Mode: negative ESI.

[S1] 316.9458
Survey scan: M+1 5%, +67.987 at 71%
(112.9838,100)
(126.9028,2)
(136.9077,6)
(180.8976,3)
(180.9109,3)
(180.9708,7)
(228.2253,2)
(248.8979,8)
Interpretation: Reads as inorganic or metal-containing ion. Eluted at 656 s. CE 25.

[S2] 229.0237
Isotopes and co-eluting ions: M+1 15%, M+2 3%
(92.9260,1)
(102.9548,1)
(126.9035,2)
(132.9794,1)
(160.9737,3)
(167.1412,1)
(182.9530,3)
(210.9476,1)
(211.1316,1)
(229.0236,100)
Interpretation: Reads as inorganic or metal-containing ion. Eluted at 653 s. CE 25.

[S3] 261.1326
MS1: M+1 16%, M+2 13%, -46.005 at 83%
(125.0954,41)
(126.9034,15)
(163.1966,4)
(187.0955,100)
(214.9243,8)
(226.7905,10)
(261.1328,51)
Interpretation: Composition C12H21O6-; not identified further. Class: Hydroxy acids and derivatives. This scan alone may not settle the call. Eluted at 655 s. CE 25.
Annotated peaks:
  m/z 261.1328 precursor
  m/z 187.0955 C9H15O4- (loss of C3H6O2)
  m/z 125.0954 C8H13O-

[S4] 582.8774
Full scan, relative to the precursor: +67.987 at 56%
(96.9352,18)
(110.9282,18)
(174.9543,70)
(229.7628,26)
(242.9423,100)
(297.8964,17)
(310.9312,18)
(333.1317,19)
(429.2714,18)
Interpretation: Reads as inorganic or metal-containing ion. This scan alone may not settle the call. Eluted at 655 s. CE 25.

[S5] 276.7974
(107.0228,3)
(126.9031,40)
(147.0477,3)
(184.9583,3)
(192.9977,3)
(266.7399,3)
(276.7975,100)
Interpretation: Reads as inorganic or metal-containing ion. Eluted at 657 s. CE 25.

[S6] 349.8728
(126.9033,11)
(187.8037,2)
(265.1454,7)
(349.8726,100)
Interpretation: Reads as inorganic or metal-containing ion. This scan alone may not settle the call. Eluted at 655 s. CE 25.

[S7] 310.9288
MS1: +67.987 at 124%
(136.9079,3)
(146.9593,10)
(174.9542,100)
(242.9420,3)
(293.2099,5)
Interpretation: Reads as inorganic or metal-containing ion. Eluted at 650 s. CE 25.

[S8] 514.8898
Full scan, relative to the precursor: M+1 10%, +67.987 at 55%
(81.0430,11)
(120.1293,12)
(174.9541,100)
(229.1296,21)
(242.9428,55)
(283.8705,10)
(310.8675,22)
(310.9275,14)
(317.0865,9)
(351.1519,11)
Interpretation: Reads as inorganic or metal-containing ion. Eluted at 661 s. CE 25.

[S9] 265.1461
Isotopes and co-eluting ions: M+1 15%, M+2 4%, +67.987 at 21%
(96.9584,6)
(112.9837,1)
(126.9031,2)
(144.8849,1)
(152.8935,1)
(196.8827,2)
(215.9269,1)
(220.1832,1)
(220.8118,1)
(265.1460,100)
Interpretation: Reads as inorganic or metal-containing ion. Eluted at 651 s. CE 25.

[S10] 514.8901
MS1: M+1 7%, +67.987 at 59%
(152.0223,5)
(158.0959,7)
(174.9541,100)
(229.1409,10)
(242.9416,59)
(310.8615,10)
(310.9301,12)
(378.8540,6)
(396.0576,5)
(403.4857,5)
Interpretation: Reads as inorganic or metal-containing ion. Eluted at 653 s. CE 25.

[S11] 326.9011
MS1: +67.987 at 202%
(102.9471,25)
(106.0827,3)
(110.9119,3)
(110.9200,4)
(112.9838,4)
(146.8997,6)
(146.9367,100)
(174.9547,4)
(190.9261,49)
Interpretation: Reads as inorganic or metal-containing ion. Eluted at 661 s. CE 25.

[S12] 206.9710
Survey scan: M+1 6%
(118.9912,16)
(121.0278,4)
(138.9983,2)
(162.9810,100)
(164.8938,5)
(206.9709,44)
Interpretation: Reads as inorganic or metal-containing ion. This scan alone may not settle the call. Eluted at 652 s. CE 25.

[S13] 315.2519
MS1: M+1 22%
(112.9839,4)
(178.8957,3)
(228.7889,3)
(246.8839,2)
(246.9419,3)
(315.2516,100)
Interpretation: Best ion formula, uncertain: C18H35O4-. This scan alone may not settle the call. Eluted at 655 s. CE 25.

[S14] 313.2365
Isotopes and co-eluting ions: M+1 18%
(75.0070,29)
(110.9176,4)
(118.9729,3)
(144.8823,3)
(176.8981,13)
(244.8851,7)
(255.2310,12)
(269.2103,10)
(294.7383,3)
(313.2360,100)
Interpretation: Best ion formula, uncertain: C18H33O4-. Eluted at 661 s. CE 25.

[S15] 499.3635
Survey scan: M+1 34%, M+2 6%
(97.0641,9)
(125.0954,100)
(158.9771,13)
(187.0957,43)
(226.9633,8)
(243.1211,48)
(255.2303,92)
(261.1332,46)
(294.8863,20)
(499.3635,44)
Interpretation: Best ion formula, uncertain: C28H51O7-. Eluted at 650 s. CE 25.
Annotated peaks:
  m/z 499.3635 precursor
  m/z 261.1332 C12H21O6-
  m/z 255.2303 C16H31O2-
  m/z 243.1211 C12H19O5-
  m/z 187.0957 C9H15O4-
  m/z 125.0954 C8H13O-

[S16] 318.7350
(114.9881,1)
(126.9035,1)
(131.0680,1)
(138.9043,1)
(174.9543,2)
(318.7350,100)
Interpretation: Reads as inorganic or metal-containing ion. Eluted at 651 s. CE 25.

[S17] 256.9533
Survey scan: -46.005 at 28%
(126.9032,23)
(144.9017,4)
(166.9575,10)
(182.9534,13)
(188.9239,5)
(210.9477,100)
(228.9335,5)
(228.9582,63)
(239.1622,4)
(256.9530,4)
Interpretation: Reads as inorganic or metal-containing ion. Eluted at 657 s. CE 25.

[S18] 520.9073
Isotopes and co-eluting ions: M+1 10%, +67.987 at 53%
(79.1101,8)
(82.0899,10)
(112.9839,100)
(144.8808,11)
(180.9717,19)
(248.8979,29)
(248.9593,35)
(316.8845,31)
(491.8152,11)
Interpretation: Reads as inorganic or metal-containing ion. Eluted at 653 s. CE 25.

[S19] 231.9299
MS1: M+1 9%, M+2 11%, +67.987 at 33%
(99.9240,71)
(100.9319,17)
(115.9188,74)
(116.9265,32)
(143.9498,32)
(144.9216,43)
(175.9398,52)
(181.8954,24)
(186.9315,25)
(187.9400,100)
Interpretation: Reads as inorganic or metal-containing ion. Eluted at 655 s. CE 25.

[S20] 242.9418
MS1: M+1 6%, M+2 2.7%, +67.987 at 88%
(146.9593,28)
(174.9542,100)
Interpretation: Reads as inorganic or metal-containing ion. This scan alone may not settle the call. Eluted at 656 s. CE 25.

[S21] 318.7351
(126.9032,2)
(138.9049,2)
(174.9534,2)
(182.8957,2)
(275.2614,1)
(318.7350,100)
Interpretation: Reads as inorganic or metal-containing ion. Eluted at 658 s. CE 25.

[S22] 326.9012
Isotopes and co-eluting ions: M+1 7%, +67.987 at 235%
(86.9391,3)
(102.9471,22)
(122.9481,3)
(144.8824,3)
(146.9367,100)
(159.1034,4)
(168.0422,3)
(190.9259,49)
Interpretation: Reads as inorganic or metal-containing ion. Eluted at 653 s. CE 25.

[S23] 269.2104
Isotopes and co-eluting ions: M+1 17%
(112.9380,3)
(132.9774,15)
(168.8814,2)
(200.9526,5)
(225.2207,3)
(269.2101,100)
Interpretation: Composition C16H29O3-; not identified further. This scan alone may not settle the call. Eluted at 660 s. CE 25.

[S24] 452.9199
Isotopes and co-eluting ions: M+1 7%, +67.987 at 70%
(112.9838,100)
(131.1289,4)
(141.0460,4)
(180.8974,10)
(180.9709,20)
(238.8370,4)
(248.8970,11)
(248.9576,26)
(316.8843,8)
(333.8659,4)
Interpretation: Reads as inorganic or metal-containing ion. Eluted at 651 s. CE 25.

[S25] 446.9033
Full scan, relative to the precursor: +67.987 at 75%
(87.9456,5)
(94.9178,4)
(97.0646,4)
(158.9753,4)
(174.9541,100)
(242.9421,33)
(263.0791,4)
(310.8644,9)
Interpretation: Reads as inorganic or metal-containing ion. Eluted at 652 s. CE 25.

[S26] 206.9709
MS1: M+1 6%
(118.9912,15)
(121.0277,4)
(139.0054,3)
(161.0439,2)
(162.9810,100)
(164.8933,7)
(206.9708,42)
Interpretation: Reads as inorganic or metal-containing ion. This scan alone may not settle the call. Eluted at 659 s. CE 25.

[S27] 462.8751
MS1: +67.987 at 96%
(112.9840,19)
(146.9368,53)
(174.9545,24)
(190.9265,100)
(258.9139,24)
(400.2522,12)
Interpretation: Reads as inorganic or metal-containing ion. Eluted at 654 s. CE 25.

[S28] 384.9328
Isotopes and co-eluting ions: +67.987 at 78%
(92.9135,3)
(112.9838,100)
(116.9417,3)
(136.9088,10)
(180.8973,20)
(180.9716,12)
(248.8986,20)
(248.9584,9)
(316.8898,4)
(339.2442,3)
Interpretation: Reads as inorganic or metal-containing ion. Eluted at 650 s. CE 25.

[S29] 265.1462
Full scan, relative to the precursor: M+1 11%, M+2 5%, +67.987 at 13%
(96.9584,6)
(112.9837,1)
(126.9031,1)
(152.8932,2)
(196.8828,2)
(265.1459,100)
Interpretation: Reads as inorganic or metal-containing ion. Eluted at 658 s. CE 25.

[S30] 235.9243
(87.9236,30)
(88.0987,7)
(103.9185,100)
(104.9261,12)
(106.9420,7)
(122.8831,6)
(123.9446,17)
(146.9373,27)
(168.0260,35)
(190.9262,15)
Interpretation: Reads as inorganic or metal-containing ion. Eluted at 660 s. CE 25.

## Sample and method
Species: Mus musculus
Mass spectrometer: Thermo Q Exactive Plus Orbitrap
Study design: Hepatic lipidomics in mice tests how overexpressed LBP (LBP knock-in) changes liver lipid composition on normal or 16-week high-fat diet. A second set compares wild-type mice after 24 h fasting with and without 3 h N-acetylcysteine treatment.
Run details: method: negative mode, reversed phase C18; material: liver; time: 16 weeks; treatment: normal diet; genotype: LBP overexpression knock-in (LBP KI/KI)
Project: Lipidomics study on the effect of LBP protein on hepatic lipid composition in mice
